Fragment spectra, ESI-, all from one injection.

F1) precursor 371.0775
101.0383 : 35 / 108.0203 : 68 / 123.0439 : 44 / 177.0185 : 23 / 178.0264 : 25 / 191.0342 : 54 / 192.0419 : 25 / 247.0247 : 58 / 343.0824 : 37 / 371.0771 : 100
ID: Composition C19H15O8-; not identified further. (p = 0.96). CE 27.5.
Annotated peaks: 371.0771: precursor; 343.0824: C18H15O7- (loss of CO); 247.0247: C12H7O6- (loss of C7H8O2); 191.0342: C10H7O4- (loss of C9H8O4)

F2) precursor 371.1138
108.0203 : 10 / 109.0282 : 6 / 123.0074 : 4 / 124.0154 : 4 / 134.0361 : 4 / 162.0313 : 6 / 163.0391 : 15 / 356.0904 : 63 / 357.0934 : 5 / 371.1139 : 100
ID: Small ions: 108.0203 C4H2N3O-. CE 27.5.

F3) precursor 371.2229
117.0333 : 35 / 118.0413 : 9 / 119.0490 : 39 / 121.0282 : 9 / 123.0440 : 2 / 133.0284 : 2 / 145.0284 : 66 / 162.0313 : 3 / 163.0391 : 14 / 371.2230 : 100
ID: Ion C23H31O4-, likely [M-H]- of C23H32O4; structure open. CE 27.5.

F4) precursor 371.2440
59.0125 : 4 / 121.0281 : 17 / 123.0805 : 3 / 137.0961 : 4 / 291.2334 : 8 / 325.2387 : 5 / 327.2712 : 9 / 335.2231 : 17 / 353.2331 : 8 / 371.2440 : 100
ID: Composition C20H35O6-; not identified further. CE 27.5.

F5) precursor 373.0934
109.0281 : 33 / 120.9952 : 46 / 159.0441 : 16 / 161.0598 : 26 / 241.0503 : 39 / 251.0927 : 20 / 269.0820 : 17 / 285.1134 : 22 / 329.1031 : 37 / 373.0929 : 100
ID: Ion C19H17O8-, likely [M-H]- of C19H18O8; structure open. CE 27.5.

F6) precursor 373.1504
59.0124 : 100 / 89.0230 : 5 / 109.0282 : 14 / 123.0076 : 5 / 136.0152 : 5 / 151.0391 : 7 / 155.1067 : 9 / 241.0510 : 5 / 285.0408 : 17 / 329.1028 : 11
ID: Best ion formula, uncertain: C17H25O9-. CE 27.5.

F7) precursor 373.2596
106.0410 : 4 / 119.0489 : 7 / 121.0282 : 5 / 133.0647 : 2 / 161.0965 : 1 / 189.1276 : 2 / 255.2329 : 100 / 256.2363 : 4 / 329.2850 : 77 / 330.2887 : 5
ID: Ion C20H37O6-, likely [M-H]- of C20H38O6; structure open. (p = 0.85). CE 27.5.
Annotated peaks: 255.2329: C16H31O2- (loss of C4H6O4)

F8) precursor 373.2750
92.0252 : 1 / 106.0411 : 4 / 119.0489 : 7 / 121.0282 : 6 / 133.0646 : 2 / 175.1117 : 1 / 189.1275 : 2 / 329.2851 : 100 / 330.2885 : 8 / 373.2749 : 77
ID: [M-H]- of C24H38O3; a weak lead is Ginkgolic acid ii, CCCCCCC=CCCCCCCCCCc1cccc(O)c1C(=O)O or something close to it. (p = 0.58). CE 27.5.
Annotated peaks: 373.2749: precursor; 329.2851: C23H37O- (loss of CO2)
Structure candidates for C24H38O3 [M-H]-, most likely first: Ginkgolic acid ii, CCCCCCC=CCCCCCCCCCc1cccc(O)c1C(=O)O 0.58; 18-(3-hydroxyphenyl)octadec-9-enoic acid, O=C(O)CCCCCCCC=CCCCCCCCCc1cccc(O)c1 0.03; not listed 0.39

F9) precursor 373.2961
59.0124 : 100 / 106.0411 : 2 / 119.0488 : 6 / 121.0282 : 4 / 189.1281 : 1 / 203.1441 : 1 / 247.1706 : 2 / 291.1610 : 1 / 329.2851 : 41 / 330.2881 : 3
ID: Best ion formula, uncertain: C21H41O5-. CE 27.5.

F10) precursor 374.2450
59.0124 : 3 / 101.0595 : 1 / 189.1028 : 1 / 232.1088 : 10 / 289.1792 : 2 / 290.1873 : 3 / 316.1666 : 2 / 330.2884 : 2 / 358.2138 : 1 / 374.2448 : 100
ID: Ion C21H32N3O3-, likely [M-H]- of C21H33N3O3; structure open. (p = 0.80). CE 27.5.
Annotated peaks: 374.2448: precursor; 358.2138: C20H28N3O3- (loss of CH4); 316.1666: C17H22N3O3- (loss of C4H10); 290.1873: C16H24N3O2- (loss of C5H8O); 289.1792: C16H23N3O2-•; 232.1088: C12H14N3O2- (loss of C9H18O); 189.1028: C11H13N2O- (loss of C10H19NO2)
Structure candidates for C21H33N3O3 [M-H]-, most likely first: CC(C)(C)C(=O)Nc1cc(NC(=O)C(C)(C)C)cc(NC(=O)C(C)(C)C)c1 0.47; CC(C)(C)C(=O)Nc1ccc(NC(=O)C(C)(C)C)c(NC(=O)C(C)(C)C)c1 0.04; N-[3,5-bis(2-methylbutanoylamino)phenyl]-2-methylbutanamide, CCC(C)C(=O)Nc1cc(NC(=O)C(C)CC)cc(NC(=O)C(C)CC)c1 0.04; not listed 0.45

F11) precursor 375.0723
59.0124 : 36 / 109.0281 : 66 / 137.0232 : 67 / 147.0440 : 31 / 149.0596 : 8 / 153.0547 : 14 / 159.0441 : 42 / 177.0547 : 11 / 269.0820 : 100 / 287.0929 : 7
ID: Ion C18H15O9-, likely [M-H]- of C18H16O9; structure open. CE 27.5.

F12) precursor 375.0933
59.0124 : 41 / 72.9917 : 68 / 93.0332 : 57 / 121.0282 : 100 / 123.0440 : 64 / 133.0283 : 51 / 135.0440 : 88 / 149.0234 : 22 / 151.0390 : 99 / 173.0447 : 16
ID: Ion C15H19O11-, likely [M-H]- of C15H20O11; structure open. CE 27.5.

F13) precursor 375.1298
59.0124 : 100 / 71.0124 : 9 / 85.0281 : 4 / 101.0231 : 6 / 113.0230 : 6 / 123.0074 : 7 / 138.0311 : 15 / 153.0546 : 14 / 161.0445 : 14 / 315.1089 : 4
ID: Best ion formula, uncertain: C16H23O10-. This spectrum alone may not be enough to confirm it. CE 27.5.

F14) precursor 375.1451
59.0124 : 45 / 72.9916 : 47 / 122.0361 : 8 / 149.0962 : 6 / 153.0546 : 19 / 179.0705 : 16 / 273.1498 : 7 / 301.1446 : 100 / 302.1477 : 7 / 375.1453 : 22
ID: Best ion formula, uncertain: C20H23O7-. CE 27.5.

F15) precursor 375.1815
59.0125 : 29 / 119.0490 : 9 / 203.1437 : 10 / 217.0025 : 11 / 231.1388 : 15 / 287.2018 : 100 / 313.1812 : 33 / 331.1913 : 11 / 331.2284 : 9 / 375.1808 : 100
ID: Ion C21H27O6-, likely [M-H]- of C21H28O6; structure open. (p = 0.71). CE 27.5.
Annotated peaks: 375.1808: precursor; 331.1913: C20H27O4- (loss of CO2); 313.1812: C20H25O3- (loss of CH2O3); 287.2018: C19H27O2- (loss of C2O4); 231.1388: C15H19O2- (loss of C6H8O4); 203.1437: C14H19O- (loss of C7H8O5)

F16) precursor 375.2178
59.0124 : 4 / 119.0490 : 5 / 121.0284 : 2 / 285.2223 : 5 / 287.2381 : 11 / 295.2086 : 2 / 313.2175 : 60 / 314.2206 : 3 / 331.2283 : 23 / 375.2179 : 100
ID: Ion C22H31O5-, likely [M-H]- of C22H32O5; structure open. (p = 0.73). CE 27.5.
Annotated peaks: 375.2179: precursor; 331.2283: C21H31O3- (loss of CO2); 313.2175: C21H29O2- (loss of CH2O3); 287.2381: C20H31O- (loss of C2O4); 285.2223: C20H29O- (loss of C2H2O4)

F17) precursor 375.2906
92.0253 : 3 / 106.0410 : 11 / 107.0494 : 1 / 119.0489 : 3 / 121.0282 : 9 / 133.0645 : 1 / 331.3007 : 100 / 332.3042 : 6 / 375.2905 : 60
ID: [M-H]- of C24H40O3; a weak lead is 2-heptadecyl-6-hydroxybenzoic acid, CCCCCCCCCCCCCCCCCc1cccc(O)c1C(=O)O or something close to it. Class: Benzene and substituted derivatives. (p = 0.52). CE 27.5.
Annotated peaks: 375.2905: precursor; 331.3007: C23H39O- (loss of CO2)
Structure candidates for C24H40O3 [M-H]-, most likely first: 2-heptadecyl-6-hydroxybenzoic acid, CCCCCCCCCCCCCCCCCc1cccc(O)c1C(=O)O 0.41; not listed 0.59

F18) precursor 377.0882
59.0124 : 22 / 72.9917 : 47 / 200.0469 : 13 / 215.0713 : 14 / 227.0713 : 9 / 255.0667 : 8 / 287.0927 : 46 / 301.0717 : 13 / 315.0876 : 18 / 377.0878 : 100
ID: Best ion formula, uncertain: C18H17O9-. (p = 0.74). CE 27.5.
Annotated peaks: 377.0878: precursor; 315.0876: C17H15O6- (loss of CH2O3); 301.0717: C16H13O6- (loss of C2H4O3); 287.0927: C16H15O5- (loss of C2H2O4); 255.0667: C15H11O4- (loss of C3H6O5); 227.0713: C14H11O3- (loss of C4H6O6); 215.0713: C13H11O3- (loss of C5H6O6)

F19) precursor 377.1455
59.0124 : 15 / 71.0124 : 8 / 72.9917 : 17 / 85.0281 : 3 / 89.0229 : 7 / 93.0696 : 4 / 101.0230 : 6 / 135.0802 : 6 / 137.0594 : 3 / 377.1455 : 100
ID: Ion C16H25O10-, likely [M-H]- of C16H26O10; structure open. CE 27.5.

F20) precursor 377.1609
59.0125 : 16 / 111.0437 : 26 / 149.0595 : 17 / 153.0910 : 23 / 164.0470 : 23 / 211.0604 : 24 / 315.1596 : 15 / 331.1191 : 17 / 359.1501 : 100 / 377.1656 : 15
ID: Best ion formula, uncertain: C20H25O7-. CE 27.5.

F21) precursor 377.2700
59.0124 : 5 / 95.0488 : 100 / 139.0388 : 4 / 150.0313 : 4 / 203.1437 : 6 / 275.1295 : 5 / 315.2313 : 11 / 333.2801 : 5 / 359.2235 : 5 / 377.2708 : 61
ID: Composition C23H37O4-; not identified further. CE 27.5.

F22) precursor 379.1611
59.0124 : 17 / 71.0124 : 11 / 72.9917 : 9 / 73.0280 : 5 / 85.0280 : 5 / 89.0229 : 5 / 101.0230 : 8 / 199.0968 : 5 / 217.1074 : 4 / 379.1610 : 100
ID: Mass differences fit C6H10O5 to 217.1074, C6H12O6 to 199.0968. CE 27.5.

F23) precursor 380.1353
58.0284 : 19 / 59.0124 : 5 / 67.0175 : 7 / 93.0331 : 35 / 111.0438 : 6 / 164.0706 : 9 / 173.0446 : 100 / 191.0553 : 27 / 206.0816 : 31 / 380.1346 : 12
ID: Best ion formula, uncertain: C18H22NO8-. CE 27.5.

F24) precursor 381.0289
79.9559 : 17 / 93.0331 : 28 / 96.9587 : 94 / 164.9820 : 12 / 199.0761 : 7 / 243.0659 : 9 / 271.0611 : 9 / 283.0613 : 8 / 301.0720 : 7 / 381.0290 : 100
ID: Ion C16H13O9S-, likely [M-H]- of C16H14O9S; structure open. CE 27.5.

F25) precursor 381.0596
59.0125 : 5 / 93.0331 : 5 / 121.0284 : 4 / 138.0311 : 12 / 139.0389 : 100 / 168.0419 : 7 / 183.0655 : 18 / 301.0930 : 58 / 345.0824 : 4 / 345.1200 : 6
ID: Best ion formula, uncertain: C14H18ClO10-. CE 27.5.

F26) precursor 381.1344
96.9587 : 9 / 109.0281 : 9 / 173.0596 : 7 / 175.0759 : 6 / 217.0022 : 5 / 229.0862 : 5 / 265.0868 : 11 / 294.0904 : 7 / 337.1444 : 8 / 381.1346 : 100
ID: Ion C22H21O6-, likely [M-H]- of C22H22O6; structure open. (p = 0.76). CE 27.5.
Annotated peaks: 381.1346: precursor; 337.1444: C21H21O4- (loss of CO2); 294.0904: C18H14O4-•; 265.0868: C17H13O3- (loss of C5H8O3); 175.0759: C11H11O2-

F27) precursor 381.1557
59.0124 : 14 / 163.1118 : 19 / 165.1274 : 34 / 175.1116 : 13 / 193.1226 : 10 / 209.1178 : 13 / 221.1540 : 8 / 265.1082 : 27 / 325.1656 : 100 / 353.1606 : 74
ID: Best ion formula, uncertain: C19H25O8-. (p = 0.59). CE 27.5.
Annotated peaks: 353.1606: C18H25O7- (loss of CO); 325.1656: C17H25O6- (loss of C2O2); 265.1082: C14H17O5- (loss of C5H8O3); 209.1178: C12H17O3- (loss of C7H8O5)

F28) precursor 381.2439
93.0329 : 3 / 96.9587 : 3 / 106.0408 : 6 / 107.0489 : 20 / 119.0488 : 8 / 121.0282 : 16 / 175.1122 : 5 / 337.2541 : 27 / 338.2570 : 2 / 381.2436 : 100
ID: Best ion formula, uncertain: C25H33O3-. CE 27.5.

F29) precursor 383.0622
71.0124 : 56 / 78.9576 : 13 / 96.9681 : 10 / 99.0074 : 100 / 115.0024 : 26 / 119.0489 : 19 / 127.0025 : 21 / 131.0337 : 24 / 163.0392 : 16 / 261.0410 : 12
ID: Ion C16H15O11-, likely [M-H]- of C16H16O11; structure open. CE 27.5.

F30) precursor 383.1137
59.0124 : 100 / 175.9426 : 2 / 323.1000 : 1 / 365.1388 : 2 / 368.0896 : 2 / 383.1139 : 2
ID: Ion C21H19O7-, likely [M-H]- of C21H20O7; structure open. CE 27.5.

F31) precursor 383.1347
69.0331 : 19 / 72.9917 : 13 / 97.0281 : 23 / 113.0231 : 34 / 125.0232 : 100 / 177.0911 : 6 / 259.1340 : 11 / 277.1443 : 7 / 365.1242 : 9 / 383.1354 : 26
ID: Ion C18H23O9-, likely [M-H]- of C18H24O9; structure open. CE 27.5.

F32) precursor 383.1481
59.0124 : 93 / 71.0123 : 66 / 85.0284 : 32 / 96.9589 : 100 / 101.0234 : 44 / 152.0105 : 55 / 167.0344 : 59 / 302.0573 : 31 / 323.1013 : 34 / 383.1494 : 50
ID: No annotation. CE 27.5.

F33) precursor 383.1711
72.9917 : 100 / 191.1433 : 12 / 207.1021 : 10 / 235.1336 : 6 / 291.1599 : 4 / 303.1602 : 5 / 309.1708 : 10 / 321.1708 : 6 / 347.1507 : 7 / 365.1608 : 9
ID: Composition C19H27O8-; not identified further. CE 27.5.

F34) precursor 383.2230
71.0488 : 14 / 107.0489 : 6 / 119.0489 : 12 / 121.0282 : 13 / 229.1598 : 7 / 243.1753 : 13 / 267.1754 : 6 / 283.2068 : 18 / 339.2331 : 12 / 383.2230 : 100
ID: Best ion formula, uncertain: C24H31O4-. CE 27.5.

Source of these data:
Study organism: Ginkgo biloba
Instrument: Q Exactive
Project: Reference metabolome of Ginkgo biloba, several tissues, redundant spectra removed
